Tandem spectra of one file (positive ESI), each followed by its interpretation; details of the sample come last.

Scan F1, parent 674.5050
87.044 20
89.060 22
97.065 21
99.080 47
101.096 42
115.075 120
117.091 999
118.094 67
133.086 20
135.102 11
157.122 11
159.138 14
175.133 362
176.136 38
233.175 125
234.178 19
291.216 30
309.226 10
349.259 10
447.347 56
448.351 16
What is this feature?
[M+NH4]+ of C33H68O12, probably PPG (11), CC(O)COC(C)COC(C)COC(C)COC(C)COC(C)COC(C)COC(C)COC(C)COC(C)COC(C)CO. Likely class: Organooxygen compounds. It comes off at 4.7 min.
Assigned peaks: 99.080 C6H11O+; 101.096 C6H13O+; 115.075 C6H11O2+; 117.091 C6H13O2+; 175.133 C9H19O3+; 233.175 C12H25O4+
Ranked candidates for C33H68O12 [M+NH4]+: PPG (11), CC(O)COC(C)COC(C)COC(C)COC(C)COC(C)COC(C)COC(C)COC(C)COC(C)COC(C)CO, p=0.71; something else, p=0.29

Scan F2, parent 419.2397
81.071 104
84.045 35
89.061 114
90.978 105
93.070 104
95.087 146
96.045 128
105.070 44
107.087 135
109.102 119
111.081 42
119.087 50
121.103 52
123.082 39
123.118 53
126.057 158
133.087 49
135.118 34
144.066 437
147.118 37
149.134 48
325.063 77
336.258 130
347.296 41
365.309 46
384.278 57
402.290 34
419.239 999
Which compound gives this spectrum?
Ion formula C22H36NaO6+; adduct and structure open. Another ion of the same compound would help confirm this. It comes off at 4.6 min.

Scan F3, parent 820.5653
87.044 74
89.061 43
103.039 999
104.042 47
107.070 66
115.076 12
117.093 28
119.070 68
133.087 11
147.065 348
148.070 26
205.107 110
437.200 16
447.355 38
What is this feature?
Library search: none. No confident formula. Low-mass fragments fit 119.070 C5H11O3+, 107.070 C4H11O3+, 103.039 C4H7O3+, 87.044 C4H7O2+. It comes off at 4.8 min.

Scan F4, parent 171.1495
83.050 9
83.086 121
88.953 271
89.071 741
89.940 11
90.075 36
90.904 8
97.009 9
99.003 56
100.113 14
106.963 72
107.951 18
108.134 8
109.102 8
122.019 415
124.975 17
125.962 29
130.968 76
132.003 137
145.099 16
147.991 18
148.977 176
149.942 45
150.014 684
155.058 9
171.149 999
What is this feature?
Best ion formula, uncertain: C9H19N2O+. The call may need more than this one scan. It comes off at 4.6 min.

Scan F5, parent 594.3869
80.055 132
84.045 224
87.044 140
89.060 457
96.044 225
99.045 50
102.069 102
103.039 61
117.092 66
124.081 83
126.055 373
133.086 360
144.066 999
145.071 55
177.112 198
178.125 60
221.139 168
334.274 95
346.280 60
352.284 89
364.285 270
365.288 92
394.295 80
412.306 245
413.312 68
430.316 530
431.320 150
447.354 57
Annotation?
Ion C29H56NO11+, likely [M+H]+ of C29H55NO11; structure open. It comes off at 4.8 min.
Assigned peaks: 84.045 C4H6NO+; 87.044 C4H7O2+; 89.060 C4H9O2+; 96.044 C5H6NO+; 99.045 C5H7O2+; 103.039 C4H7O3+; 126.055 C6H8NO2+; 133.086 C6H13O3+; 144.066 C6H10NO3+; 177.112 C8H17O4+; 221.139 C10H21O5+; 352.284 C21H38NO3+; 412.306 C23H42NO5+; 430.316 C23H44NO6+

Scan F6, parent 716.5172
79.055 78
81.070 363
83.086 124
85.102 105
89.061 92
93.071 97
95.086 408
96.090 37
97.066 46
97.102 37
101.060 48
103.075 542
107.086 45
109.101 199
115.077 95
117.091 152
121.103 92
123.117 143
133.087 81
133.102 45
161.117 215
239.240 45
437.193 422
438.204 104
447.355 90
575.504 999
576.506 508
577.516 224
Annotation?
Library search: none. No confident formula. Low-mass fragments fit 133.087 C6H13O3+, 123.117 C9H15+, 109.101 C8H13+, 95.086 C7H11+, 93.071 C7H9+, 89.061 C4H9O2+, 85.102 C6H13+, 83.086 C6H11+, 81.070 C6H9+, 79.055 C6H7+. It comes off at 4.8 min.

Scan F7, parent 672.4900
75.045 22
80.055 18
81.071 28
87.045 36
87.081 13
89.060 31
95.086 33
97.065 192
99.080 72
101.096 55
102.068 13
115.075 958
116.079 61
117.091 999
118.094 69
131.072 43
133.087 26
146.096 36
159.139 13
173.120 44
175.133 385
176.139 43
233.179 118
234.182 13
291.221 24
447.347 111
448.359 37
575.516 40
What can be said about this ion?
Ion C33H70NO12+, likely [M+NH4]+ of C33H66O12; structure open. It comes off at 4.9 min.
Assigned peaks: 97.065 C6H9O+; 99.080 C6H11O+; 101.096 C6H13O+; 115.075 C6H11O2+; 117.091 C6H13O2+; 175.133 C9H19O3+; 233.179 C15H23NO+•
Ranked candidates for C33H66O12 [M+NH4]+: CC(O)COC(C)COC(C)COC(C)COC(C)COC(C)COC(C)COC(C)COC(C)COC(C)COCC1CO1 (in silico), p=0.13; something else, p=0.87

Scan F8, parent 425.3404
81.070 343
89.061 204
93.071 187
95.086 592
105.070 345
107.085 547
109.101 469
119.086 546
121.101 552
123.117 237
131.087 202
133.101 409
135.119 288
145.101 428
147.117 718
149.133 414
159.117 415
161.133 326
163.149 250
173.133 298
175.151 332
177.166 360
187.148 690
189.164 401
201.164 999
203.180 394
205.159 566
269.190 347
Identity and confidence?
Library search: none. Tentative formulas, best first: C29H45O2+ 0.32. Low-mass fragments fit 173.133 C13H17+, 163.149 C12H19+, 161.133 C12H17+, 159.117 C12H15+, 149.133 C11H17+, 147.117 C11H15+, 145.101 C11H13+, 133.101 C10H13+, 123.117 C9H15+, 121.101 C9H13+, 119.086 C9H11+, 109.101 C8H13+, 107.085 C8H11+, 105.070 C8H9+, 95.086 C7H11+, 93.071 C7H9+, 89.061 C4H9O2+, 81.070 C6H9+. It comes off at 4.8 min.

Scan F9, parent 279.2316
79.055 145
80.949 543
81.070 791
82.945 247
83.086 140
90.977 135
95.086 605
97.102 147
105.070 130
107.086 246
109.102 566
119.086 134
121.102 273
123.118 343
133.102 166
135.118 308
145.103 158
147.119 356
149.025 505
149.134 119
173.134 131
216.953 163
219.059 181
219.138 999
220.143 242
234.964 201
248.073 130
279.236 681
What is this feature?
Ion formula C18H31O2+; adduct and structure open. It comes off at 4.7 min.

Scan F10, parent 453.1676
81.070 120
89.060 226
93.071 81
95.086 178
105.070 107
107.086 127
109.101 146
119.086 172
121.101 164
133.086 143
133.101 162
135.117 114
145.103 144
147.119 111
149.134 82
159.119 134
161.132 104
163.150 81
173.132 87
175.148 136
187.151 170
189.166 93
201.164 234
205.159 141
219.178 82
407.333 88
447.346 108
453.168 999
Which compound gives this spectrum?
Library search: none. No confident formula. Low-mass fragments fit 173.132 C13H17+, 161.132 C12H17+, 135.117 C10H15+, 133.101 C10H13+, 121.101 C9H13+, 119.086 C9H11+, 109.101 C8H13+, 107.086 C8H11+, 105.070 C8H9+, 95.086 C7H11+, 93.071 C7H9+, 89.060 C4H9O2+, 81.070 C6H9+. It comes off at 4.9 min.

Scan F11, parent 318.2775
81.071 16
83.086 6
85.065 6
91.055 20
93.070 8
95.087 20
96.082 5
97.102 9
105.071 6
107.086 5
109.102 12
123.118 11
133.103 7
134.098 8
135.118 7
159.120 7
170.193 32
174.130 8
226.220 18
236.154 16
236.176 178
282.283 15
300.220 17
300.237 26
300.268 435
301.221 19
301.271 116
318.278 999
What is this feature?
Best ion formula, uncertain: C21H36NO+. A better scan would help confirm this. It comes off at 4.7 min.
Assigned peaks: 91.055 C7H7+; 95.087 C7H11+; 300.268 C21H34N+; 318.278 C21H36NO+ precursor

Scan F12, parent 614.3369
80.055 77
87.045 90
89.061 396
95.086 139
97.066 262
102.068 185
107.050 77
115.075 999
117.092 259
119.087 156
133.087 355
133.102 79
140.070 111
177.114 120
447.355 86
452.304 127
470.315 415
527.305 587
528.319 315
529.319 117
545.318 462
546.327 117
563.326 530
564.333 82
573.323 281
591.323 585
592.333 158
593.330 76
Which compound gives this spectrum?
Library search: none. No confident formula. Low-mass fragments fit 133.102 C10H13+, 119.087 C9H11+, 97.066 C6H9O+, 95.086 C7H11+, 89.061 C4H9O2+, 87.045 C4H7O2+. It comes off at 4.8 min.

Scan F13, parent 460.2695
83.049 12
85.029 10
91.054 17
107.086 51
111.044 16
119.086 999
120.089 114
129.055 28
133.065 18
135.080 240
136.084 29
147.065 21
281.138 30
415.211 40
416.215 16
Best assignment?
Best ion formula, uncertain: C26H38NO6+. A better scan would help confirm this. It comes off at 4.8 min.
Assigned peaks: 107.086 C8H11+; 119.086 C9H11+; 135.080 C9H11O+; 415.211 C24H31O6+

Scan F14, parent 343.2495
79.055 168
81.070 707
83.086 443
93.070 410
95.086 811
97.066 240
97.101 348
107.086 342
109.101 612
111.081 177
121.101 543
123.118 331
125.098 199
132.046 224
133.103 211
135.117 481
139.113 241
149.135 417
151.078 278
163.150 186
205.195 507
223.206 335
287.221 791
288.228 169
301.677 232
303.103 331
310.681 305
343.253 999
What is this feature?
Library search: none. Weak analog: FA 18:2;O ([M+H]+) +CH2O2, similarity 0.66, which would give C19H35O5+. Tentative formulas, best first: C19H35O5+ 0.38. Low-mass fragments fit 135.117 C10H15+, 121.101 C9H13+, 111.081 C7H11O+, 109.101 C8H13+, 107.086 C8H11+, 97.101 C7H13+, 97.066 C6H9O+, 95.086 C7H11+, 93.070 C7H9+, 83.086 C6H11+, 81.070 C6H9+, 79.055 C6H7+. It comes off at 4.8 min.

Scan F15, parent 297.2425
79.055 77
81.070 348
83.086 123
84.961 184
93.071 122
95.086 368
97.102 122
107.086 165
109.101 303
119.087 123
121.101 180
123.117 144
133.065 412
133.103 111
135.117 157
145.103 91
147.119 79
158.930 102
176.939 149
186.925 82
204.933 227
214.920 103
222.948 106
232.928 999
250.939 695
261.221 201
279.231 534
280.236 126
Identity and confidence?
Ion formula C18H33O3+; adduct and structure open. It comes off at 4.7 min.
Assigned peaks: 79.055 C6H7+; 81.070 C6H9+; 83.086 C6H11+; 93.071 C7H9+; 95.086 C7H11+; 97.102 C7H13+; 107.086 C8H11+; 109.101 C8H13+; 121.101 C9H13+; 123.117 C9H15+; 133.065 C9H9O+; 135.117 C10H15+; 261.221 C18H29O+; 279.231 C18H31O2+

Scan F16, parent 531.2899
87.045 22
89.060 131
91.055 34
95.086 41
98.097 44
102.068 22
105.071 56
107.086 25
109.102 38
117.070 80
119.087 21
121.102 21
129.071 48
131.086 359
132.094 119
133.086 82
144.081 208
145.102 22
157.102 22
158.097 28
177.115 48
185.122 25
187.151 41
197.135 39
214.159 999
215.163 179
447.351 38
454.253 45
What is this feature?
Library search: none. No confident formula. Low-mass fragments fit 144.081 C10H10N+, 131.086 C10H11+, 117.070 C9H9+, 89.060 C4H9O2+. It comes off at 4.7 min.

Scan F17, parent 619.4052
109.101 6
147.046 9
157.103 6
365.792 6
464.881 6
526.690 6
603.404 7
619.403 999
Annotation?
Ion formula C30H60NaO11+; adduct and structure open. Another ion of the same compound would help confirm this. It comes off at 4.6 min.

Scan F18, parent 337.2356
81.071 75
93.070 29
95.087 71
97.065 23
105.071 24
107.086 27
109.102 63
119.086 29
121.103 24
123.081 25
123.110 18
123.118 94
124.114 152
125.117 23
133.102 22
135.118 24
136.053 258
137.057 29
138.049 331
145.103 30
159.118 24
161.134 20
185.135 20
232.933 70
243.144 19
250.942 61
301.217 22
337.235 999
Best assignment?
Best ion formula, uncertain: C18H34NaO4+. It comes off at 4.7 min.

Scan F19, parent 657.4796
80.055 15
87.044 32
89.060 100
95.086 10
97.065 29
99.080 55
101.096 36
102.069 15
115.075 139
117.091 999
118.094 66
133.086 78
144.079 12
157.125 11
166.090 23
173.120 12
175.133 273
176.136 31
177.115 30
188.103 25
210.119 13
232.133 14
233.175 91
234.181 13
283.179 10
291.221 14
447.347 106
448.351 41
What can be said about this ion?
[M+H]+ of C33H68O12, probably PPG (11), CC(O)COC(C)COC(C)COC(C)COC(C)COC(C)COC(C)COC(C)COC(C)COC(C)COC(C)CO. Likely class: Organooxygen compounds. It comes off at 4.7 min.
Assigned peaks: 89.060 C4H9O2+ (*COC(C)CO); 99.080 C6H11O+; 115.075 C6H11O2+; 117.091 C6H13O2+; 133.086 C6H13O3+; 175.133 C9H19O3+; 233.175 C12H25O4+
Ranked candidates for C33H68O12 [M+H]+: PPG (11), CC(O)COC(C)COC(C)COC(C)COC(C)COC(C)COC(C)COC(C)COC(C)COC(C)COC(C)CO, p=0.87; something else, p=0.13

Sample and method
Sample origin: Zea mays
Instrument: Q-Exactive
Preparation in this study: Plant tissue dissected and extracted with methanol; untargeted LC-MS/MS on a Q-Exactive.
Material: corn plant tissue
Extract: methanol
Treatment: untreated control
Project: Corn-Bacillus Interaction V
Keywords: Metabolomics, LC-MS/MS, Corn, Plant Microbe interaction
